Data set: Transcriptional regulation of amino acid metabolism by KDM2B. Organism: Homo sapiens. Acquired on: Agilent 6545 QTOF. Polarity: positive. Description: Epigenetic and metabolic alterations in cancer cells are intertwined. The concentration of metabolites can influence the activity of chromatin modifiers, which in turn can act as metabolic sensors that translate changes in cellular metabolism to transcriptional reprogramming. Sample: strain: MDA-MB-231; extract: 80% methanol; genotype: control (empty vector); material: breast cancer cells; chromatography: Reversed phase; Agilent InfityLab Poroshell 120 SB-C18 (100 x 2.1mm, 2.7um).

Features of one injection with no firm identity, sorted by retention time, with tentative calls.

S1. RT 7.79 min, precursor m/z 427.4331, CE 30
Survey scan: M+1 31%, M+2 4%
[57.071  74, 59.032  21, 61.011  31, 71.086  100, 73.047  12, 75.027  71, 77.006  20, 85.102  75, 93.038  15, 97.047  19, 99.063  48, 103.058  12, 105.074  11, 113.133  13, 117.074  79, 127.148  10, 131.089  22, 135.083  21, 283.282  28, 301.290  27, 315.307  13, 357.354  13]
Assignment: By mass alone: 113.133 C8H17+, 85.102 C6H13+, 71.086 C5H11+.

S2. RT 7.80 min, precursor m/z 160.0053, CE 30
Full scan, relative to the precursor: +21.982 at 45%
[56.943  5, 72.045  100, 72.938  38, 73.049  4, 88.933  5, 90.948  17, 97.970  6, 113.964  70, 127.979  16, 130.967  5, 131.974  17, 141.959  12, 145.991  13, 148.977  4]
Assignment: Reads as inorganic or metal-containing ion.

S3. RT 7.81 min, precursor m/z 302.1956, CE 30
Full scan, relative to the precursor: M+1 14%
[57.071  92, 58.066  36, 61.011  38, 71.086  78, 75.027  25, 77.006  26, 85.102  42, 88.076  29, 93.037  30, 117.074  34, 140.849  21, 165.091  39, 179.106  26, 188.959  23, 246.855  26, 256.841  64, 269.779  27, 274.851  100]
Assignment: Ion formula C15H28NO5+; adduct and structure open. This scan alone may not settle the call. Much of the strong signal is not assigned to this ion.

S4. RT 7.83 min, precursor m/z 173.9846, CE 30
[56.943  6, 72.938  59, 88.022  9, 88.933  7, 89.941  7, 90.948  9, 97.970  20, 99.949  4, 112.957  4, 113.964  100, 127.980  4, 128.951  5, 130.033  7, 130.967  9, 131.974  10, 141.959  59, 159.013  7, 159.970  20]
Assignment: Reads as inorganic or metal-containing ion.

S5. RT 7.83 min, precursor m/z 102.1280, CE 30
[55.055  1 <C4H7+>, 56.050  1, 57.071  1 <C4H9+>, 58.066  6 <C3H8N+>, 60.045  1, 71.050  1, 72.082  3 <C4H10N+>, 74.097  14 <C4H12N+>, 84.961  1, 102.129  100 <C6H16N+ (precursor)>]
Assignment: Likely Triethylamine, CCN(CC)CC (C6H15N, [M+H]+).
Possible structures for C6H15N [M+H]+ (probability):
  Triethylamine, CCN(CC)CC 0.76
  something else 0.24

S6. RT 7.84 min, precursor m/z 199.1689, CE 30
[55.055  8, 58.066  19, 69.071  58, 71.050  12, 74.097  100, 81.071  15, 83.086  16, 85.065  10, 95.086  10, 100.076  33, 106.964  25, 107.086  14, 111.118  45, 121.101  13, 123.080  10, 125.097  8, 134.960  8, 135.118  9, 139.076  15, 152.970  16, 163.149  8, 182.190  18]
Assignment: Likely formula C12H22O2 ([M+H]+, ion C12H23O2+).

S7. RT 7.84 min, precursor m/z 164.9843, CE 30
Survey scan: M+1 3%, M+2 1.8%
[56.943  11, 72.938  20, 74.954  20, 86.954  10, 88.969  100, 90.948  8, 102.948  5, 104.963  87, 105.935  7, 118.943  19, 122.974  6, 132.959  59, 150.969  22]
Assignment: Reads as inorganic or metal-containing ion.

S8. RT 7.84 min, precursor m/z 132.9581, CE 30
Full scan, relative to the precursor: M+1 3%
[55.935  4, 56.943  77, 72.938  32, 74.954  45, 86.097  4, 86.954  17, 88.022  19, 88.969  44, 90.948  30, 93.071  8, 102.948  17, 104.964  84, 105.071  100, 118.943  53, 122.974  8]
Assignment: Reads as inorganic or metal-containing ion.
